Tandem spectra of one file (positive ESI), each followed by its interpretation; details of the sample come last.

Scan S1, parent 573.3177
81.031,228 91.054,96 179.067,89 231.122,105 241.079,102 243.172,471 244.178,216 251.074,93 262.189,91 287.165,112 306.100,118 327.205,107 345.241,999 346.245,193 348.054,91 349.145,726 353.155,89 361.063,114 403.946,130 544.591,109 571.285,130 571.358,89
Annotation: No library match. No formula scored well. Low-mass fragments fit 91.054 C7H7+. RT = 467 s

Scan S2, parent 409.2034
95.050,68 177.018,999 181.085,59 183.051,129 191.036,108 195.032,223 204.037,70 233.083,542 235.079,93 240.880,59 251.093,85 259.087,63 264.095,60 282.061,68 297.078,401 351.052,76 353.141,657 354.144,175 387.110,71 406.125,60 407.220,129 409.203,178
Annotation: Ion formula probably C25H29O5+. This scan alone may not settle the call. RT = 468 s

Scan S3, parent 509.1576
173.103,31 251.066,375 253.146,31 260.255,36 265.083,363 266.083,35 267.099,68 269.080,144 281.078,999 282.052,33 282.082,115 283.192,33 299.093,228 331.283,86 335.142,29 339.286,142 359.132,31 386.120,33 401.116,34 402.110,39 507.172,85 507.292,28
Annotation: Reads as metal adduct ion. Confidence 0.57. RT = 466 s

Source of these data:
Organism or sample type: Citrus sinensis
MS platform: maXis 4G
Preparation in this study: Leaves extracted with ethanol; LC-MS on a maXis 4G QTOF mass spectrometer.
Study design: Leaf tissue of sweet orange trees from orchards was profiled by untargeted metabolomics. Trees include huanglongbing (greening) affected trees and survivor trees with modest decline.
Method: maXis 4G LC-MS
Material: leaf
Extract: ethanol
Title: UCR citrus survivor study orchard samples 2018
